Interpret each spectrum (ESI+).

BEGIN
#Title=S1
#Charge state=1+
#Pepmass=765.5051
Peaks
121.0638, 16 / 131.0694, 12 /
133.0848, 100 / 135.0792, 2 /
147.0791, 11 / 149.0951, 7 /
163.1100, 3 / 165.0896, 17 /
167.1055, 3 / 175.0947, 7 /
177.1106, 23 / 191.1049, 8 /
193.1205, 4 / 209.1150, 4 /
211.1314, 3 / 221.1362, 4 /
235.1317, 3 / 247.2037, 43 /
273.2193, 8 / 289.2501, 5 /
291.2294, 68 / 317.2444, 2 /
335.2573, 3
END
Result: Tentative composition C38H73N2O13+. Confidence 0.56. It comes off at 886 s.
Annotated peaks: 121.0638 C8H9O+; 131.0694 C6H11O3+; 133.0848 C6H13O3+; 147.0791 C10H11O+; 149.0951 C10H13O+; 165.0896 C10H13O2+; 175.0947 C8H15O4+; 177.1106 C8H17O4+; 191.1049 C12H15O2+; 193.1205 C12H17O2+; 209.1150 C12H17O3+; 247.2037 C17H27O+; 273.2193 C19H29O+; 289.2501 C20H33O+; 291.2294 C19H31O2+

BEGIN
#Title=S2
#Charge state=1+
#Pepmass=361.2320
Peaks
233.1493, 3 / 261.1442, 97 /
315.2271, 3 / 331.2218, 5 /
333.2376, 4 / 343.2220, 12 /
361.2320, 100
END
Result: Ion C20H34NaO4+, likely [M+Na]+ of C20H34O4; structure open. Another ion of the same compound would help confirm this. Confidence 0.78. It comes off at 887 s.
Annotated peaks: 261.1442 C14H22NaO3+; 331.2218 C19H32NaO3+ loss of CH2O; 343.2220 C20H32NaO3+ loss of H2O; 361.2320 C20H34NaO4+ precursor

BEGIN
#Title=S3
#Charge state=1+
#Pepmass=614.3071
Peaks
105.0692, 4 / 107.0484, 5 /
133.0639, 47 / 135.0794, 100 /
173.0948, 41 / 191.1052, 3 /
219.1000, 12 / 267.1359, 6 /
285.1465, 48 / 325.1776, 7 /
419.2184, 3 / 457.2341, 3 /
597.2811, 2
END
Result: Tentatively CC(C)(c1ccc(OCC(O)COc2ccc(Cc3ccc(OCC4CO4)cc3)cc2)cc1)c1ccc(OCC2CO2)cc1 or a related isomer (C37H40O7, [M+NH4]+). Confidence 0.51. It comes off at 887 s.
Annotated peaks: 105.0692 C8H9+; 107.0484 C7H7O+; 133.0639 C9H9O+; 135.0794 C9H11O+; 173.0948 C12H13O+; 219.1000 C13H15O3+; 267.1359 C18H19O2+; 285.1465 C18H21O3+; 325.1776 C21H25O3+

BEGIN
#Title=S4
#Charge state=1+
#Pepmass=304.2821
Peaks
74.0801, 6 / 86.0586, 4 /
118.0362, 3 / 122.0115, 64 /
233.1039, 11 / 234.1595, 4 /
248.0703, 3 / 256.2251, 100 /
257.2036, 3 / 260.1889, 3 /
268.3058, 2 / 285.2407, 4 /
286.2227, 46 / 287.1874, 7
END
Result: Tentative composition C17H38NO3+. A better scan would help confirm this. It comes off at 892 s.

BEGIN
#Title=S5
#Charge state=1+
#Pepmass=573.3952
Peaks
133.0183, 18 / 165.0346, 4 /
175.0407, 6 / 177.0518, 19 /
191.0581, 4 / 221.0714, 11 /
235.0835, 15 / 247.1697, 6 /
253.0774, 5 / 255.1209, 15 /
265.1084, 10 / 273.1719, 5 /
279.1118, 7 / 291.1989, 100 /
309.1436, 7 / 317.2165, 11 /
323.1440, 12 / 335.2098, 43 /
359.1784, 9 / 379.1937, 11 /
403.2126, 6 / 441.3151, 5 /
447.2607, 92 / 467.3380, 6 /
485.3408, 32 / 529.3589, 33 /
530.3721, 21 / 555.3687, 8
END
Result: Tentative composition C31H57O9+. A better scan would help confirm this. Much of the strong signal is not assigned to this ion. It comes off at 893 s.

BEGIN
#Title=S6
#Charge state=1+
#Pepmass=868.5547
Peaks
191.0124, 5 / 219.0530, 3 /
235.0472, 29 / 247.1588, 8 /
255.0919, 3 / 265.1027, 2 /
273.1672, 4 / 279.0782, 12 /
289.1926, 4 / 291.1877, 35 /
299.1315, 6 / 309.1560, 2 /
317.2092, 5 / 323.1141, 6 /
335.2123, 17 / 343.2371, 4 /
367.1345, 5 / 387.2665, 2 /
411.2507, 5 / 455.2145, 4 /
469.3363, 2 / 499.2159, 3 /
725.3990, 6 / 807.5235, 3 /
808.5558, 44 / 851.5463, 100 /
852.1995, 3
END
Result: The ion is C43H82NO16+. A better scan would help confirm this. Much of the strong signal is not assigned to this ion. It comes off at 893 s.

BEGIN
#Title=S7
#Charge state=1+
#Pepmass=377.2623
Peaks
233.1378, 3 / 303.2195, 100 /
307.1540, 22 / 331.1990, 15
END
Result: Tentative composition C21H38NaO4+. A better scan would help confirm this. Much of the strong signal is not assigned to this ion. It comes off at 898 s.

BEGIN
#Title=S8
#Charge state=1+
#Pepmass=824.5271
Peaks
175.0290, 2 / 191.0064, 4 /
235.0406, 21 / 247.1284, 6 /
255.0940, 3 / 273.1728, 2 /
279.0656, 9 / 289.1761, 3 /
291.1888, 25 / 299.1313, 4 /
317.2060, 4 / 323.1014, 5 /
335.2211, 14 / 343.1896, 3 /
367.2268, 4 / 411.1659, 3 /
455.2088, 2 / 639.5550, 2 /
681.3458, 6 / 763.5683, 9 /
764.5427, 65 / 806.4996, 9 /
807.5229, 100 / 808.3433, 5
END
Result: The ion is C41H78NO15+. A better scan would help confirm this. Confidence 0.93. It comes off at 900 s.
Annotated peaks: 335.2211 C20H31O4+; 807.5229 C41H77NO14+•

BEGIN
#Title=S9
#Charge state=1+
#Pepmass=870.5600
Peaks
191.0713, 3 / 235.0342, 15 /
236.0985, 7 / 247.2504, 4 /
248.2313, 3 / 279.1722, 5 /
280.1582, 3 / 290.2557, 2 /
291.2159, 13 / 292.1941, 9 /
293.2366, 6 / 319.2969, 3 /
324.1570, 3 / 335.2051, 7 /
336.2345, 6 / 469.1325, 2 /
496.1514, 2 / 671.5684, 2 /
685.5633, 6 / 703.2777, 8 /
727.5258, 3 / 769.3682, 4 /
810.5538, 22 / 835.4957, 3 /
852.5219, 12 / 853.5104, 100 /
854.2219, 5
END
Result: Tentative composition C43H82NO16+. The selected precursor is its M+2 isotope peak. It comes off at 902 s.

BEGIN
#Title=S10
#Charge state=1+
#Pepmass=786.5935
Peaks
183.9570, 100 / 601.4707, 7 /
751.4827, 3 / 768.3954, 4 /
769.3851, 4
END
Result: Tentative composition C44H85NO8P+. It comes off at 903 s.

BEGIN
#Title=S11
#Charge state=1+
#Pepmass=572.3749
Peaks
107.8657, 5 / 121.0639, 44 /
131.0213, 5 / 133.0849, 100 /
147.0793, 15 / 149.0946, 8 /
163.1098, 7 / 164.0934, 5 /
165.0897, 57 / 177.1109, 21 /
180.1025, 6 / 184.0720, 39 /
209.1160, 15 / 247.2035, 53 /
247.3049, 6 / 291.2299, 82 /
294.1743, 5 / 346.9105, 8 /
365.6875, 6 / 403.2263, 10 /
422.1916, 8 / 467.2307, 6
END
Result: Ranked ion formulas (unconfirmed): C30H54NO9+ (74% of fragment height). It comes off at 905 s.

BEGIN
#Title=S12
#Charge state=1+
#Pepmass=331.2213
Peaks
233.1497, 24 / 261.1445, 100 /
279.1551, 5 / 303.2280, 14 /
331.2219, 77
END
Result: Ranked ion formulas (unconfirmed): C19H32NaO3+ (79% of fragment height). Neutral losses: CO to 303.2280. It comes off at 912 s.

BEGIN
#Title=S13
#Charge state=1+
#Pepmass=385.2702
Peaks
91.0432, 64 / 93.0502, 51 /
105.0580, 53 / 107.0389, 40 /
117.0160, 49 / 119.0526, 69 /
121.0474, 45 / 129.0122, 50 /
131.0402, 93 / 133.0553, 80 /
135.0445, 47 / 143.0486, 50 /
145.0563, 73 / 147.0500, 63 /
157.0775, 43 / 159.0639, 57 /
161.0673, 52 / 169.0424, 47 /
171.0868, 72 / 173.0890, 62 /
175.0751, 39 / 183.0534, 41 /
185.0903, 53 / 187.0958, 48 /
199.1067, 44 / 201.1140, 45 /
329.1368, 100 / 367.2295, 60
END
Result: Tentative composition C25H37O3+. A better scan would help confirm this. Much of the strong signal is not assigned to this ion. It comes off at 916 s.

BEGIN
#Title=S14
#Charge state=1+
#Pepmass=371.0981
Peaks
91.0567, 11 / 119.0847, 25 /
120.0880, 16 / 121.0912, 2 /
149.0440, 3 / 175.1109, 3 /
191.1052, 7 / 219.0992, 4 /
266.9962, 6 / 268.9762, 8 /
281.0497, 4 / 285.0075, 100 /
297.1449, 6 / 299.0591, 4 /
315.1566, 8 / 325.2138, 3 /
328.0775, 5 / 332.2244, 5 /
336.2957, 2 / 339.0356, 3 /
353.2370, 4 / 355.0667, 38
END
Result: Reads as siloxane background ion. A better scan would help confirm this. Confidence 0.93. It comes off at 922 s.

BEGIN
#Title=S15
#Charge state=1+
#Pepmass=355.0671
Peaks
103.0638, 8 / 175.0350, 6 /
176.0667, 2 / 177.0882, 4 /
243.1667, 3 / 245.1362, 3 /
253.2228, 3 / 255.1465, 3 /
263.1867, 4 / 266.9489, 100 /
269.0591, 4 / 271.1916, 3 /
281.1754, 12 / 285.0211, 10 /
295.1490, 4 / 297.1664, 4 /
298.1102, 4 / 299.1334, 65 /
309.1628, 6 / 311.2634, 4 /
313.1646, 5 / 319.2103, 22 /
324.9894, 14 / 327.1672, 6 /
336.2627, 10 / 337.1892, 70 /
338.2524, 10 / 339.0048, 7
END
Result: Reads as siloxane background ion. A better scan would help confirm this. Confidence 0.93. It comes off at 927 s.

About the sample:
Species: Homo sapiens
MS platform: LTQ Orbitrap Velos
Preparation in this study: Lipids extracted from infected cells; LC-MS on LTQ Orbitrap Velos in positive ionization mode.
Sample metadata: dose: MOI 5; strain: 2B4; method: lipidomics, positive ionization, LTQ Orbitrap Velos; treatment: mock infection; time: 72 h post-infection; material: cells
Title: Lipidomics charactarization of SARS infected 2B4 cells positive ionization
